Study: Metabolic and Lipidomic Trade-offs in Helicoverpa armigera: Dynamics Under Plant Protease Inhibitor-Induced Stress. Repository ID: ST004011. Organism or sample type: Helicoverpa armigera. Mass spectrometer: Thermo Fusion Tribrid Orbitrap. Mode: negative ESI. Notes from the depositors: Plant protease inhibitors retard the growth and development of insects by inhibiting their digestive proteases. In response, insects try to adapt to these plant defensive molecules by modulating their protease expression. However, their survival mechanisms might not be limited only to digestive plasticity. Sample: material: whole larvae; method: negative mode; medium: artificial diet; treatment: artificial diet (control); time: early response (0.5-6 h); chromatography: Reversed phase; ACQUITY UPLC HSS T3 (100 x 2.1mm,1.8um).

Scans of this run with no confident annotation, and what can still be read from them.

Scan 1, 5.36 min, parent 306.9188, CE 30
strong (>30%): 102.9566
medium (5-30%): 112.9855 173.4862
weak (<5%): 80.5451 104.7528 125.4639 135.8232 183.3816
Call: Probably not a sample metabolite as such: salt cluster ion, C4H4O8ClNa4-. A better scan would help confirm this. (p = 0.95)

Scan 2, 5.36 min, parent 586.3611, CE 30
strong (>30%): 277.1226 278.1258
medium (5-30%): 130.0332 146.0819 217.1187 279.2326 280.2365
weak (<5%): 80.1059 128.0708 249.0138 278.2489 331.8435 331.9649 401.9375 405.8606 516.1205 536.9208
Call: Unassigned.

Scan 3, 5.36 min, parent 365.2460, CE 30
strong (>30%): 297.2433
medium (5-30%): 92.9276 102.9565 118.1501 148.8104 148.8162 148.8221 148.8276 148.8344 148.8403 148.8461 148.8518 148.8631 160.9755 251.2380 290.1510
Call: Tentative formulas, best first: C18H38O5P- (score 0.15, explains 25%); C19H38ClO4- (score 0.13, explains 25%). The spectrum may be mixed.

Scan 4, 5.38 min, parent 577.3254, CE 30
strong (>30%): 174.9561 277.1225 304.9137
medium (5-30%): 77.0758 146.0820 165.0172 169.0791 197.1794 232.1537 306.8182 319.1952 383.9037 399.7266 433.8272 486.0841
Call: Ion formula probably C29H52ClN2O5S-. The selected precursor is its M+2 isotope peak.

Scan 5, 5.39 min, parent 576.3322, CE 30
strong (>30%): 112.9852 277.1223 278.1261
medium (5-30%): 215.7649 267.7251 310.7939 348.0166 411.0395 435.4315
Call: Ion formula probably C29H52ClN2O5S-. The selected precursor is its M+1 isotope peak.

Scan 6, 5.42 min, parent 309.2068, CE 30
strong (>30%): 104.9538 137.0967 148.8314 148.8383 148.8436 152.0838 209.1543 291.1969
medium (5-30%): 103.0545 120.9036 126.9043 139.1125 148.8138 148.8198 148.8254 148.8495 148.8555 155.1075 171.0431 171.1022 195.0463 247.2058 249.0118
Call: The ion is C18H29O4-. Some main peaks are unassigned, so the spectrum may be mixed.

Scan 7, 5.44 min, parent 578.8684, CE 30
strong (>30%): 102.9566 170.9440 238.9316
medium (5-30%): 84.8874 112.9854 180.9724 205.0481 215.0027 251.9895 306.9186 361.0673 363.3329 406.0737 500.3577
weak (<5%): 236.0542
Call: Likely inorganic or metal-containing ion. (p = 0.80)

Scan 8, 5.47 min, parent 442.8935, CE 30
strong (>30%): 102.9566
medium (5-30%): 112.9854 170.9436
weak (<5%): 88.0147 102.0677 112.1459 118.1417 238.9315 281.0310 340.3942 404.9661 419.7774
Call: Likely inorganic or metal-containing ion. (p = 0.80)

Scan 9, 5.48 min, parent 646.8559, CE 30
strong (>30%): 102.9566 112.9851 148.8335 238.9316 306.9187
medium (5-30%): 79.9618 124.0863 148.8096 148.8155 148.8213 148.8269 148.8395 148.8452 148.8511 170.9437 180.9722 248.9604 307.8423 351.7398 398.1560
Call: Likely inorganic or metal-containing ion. (p = 0.80)

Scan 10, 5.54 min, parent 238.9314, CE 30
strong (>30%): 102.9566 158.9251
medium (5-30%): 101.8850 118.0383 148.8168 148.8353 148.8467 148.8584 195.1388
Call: Likely inorganic or metal-containing ion. (p = 0.80)

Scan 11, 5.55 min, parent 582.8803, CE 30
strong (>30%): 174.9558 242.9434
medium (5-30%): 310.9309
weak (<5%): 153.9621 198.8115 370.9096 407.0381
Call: Likely inorganic or metal-containing ion. (p = 0.80)

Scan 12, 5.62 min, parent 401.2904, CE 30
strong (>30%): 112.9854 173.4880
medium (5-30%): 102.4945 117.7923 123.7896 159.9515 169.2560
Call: Ion formula probably C22H41O6-. A better scan would help confirm this. Some main peaks are unassigned, so the spectrum may be mixed.

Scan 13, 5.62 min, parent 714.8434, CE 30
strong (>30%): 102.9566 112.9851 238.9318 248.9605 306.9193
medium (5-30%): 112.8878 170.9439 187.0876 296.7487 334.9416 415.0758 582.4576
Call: Probably not a sample metabolite as such: salt cluster ion, C10H10O20ClNa10-. (p = 0.77)

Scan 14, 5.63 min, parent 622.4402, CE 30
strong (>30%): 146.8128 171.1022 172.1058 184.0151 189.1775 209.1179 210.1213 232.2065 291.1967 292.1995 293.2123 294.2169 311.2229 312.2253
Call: Ion formula probably C36H61O8-. The selected precursor is its M+1 isotope peak.

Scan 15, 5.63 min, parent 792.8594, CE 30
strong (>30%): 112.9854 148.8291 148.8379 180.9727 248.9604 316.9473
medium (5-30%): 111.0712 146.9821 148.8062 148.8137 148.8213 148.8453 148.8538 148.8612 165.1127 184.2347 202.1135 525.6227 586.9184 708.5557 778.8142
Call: Probably not a sample metabolite as such: salt cluster ion, C12O12F18Na5-. (p = 0.67)

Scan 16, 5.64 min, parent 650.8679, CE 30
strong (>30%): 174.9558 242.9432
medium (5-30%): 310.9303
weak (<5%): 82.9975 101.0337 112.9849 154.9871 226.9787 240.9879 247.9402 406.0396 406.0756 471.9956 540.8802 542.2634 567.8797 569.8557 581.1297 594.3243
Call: Likely inorganic or metal-containing ion. A better scan would help confirm this. (p = 0.78)
